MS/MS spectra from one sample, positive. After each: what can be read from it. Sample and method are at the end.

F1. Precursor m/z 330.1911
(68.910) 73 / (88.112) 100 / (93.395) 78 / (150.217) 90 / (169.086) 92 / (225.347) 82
Best ion formula, uncertain: C16H28NO6+. Some main peaks are unassigned, so the spectrum may be mixed. The spectrum may be mixed. tR 29.7 min. Energy setting: 30.

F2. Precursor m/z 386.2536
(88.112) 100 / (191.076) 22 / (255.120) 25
Best ion formula, uncertain: C20H36NO6+. This scan alone may not settle the call. Estimated probability 0.88. The spectrum may be mixed. tR 29.7 min. Energy setting: 30.
Fragment ions: m/z 88.112 C5H14N+

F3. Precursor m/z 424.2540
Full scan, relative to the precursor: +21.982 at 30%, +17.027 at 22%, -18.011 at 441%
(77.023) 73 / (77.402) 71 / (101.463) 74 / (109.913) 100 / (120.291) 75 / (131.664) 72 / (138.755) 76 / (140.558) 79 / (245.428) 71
Best ion formula, uncertain: C19H38NO9+. Another ion of the same compound would help confirm this. Some main peaks are unassigned, so the spectrum may be mixed. tR 29.7 min. Energy setting: 30.

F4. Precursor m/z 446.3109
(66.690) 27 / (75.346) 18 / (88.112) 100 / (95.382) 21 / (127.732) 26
Best ion formula, uncertain: C23H44NO7+. This scan alone may not settle the call. Estimated probability 0.72. The spectrum may be mixed. tR 29.7 min. Energy setting: 30.
Fragment ions: m/z 88.112 C5H14N+

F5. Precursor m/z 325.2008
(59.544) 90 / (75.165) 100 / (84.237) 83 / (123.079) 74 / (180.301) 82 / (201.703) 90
Composition C18H29O5+; not identified further. This scan alone may not settle the call. Some main peaks are unassigned, so the spectrum may be mixed. The spectrum may be mixed. tR 29.7 min. Energy setting: 30.

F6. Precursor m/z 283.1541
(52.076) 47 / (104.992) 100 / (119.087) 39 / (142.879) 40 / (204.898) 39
Best ion formula, uncertain: C15H23O5+. Another ion of the same compound would help confirm this. Some main peaks are unassigned, so the spectrum may be mixed. The spectrum may be mixed. tR 29.7 min. Energy setting: 30.

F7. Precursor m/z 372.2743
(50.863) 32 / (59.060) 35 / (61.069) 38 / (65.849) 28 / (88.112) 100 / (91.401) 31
Best ion formula, uncertain: C20H38NO5+. Some main peaks are unassigned, so the spectrum may be mixed. The spectrum may be mixed. tR 29.7 min. Energy setting: 30.

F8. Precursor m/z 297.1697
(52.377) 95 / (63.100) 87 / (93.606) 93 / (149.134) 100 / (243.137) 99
Best ion formula, uncertain: C16H25O5+. Another ion of the same compound would help confirm this. Some main peaks are unassigned, so the spectrum may be mixed. The spectrum may be mixed. tR 29.7 min. Energy setting: 30.

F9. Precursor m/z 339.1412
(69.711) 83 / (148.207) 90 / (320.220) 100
Composition C15H24NaO7+; not identified further. Another ion of the same compound would help confirm this. Some main peaks are unassigned, so the spectrum may be mixed. The spectrum may be mixed. tR 29.7 min. Energy setting: 30.

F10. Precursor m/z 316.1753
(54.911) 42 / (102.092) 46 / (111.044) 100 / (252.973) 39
Best ion formula, uncertain: C15H26NO6+. Estimated probability 0.64. The spectrum may be mixed. tR 29.8 min. Energy setting: 30.
Fragment ions: m/z 111.044 C6H7O2+; m/z 102.092 C5H12NO+

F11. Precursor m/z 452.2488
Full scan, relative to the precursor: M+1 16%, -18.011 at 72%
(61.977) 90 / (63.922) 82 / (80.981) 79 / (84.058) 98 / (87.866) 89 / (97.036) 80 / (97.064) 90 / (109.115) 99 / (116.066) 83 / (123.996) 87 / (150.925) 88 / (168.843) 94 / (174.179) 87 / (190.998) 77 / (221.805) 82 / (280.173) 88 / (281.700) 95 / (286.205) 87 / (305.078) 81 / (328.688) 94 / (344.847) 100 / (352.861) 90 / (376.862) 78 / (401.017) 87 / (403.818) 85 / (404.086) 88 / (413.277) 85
Best ion formula, uncertain: C20H38NO10+. Another ion of the same compound would help confirm this. Some main peaks are unassigned, so the spectrum may be mixed. tR 29.8 min. Energy setting: 30.

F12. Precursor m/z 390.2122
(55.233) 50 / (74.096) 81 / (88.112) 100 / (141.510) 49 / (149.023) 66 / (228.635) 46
Best ion formula, uncertain: C18H32NO8+. This scan alone may not settle the call. Estimated probability 0.80. The spectrum may be mixed. tR 29.8 min. Energy setting: 30.
Fragment ions: m/z 149.023 C8H5O3+

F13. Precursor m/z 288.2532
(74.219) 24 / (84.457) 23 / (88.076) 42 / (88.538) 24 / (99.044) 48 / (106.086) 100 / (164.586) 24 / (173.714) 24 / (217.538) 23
Likely formula C16H33NO3 ([M+H]+, ion C16H34NO3+). Estimated probability 0.73. The spectrum may be mixed. tR 29.8 min. Energy setting: 30.
Fragment ions: m/z 106.086 C4H12NO2+ (C12H22O lost); m/z 99.044 C5H7O2+ (C11H27NO lost); m/z 88.076 C4H10NO+
Structure candidates for C16H33NO3 [M+H]+, most likely first: Lauryl diethanolamide, CCCCCCCCCCCC(=O)N(CCO)CCO: 32%; none of these: 68%

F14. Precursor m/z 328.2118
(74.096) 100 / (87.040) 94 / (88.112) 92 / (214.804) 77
Best ion formula, uncertain: C17H30NO5+. Estimated probability 0.73. The spectrum may be mixed. tR 29.8 min. Energy setting: 30.
Fragment ions: m/z 88.112 C5H14N+; m/z 74.096 C4H12N+

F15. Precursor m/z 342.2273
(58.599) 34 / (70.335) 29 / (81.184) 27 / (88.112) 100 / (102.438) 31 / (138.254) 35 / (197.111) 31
Best ion formula, uncertain: C18H32NO5+. This scan alone may not settle the call. Some main peaks are unassigned, so the spectrum may be mixed. The spectrum may be mixed. tR 29.8 min. Energy setting: 30.

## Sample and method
Source: Caenorhabditis elegans
Mass spectrometer: Thermo Orbitrap ID-X Tribrid
Run details: medium: NGM plates with OP50, 51 mM NaCl; material: whole worms (day 1 adults); time: day 1 adult; genotype: osm-8(dr170) mutant; method: positive mode lipidomics, C18; sample source: C.Elegans tissue
Data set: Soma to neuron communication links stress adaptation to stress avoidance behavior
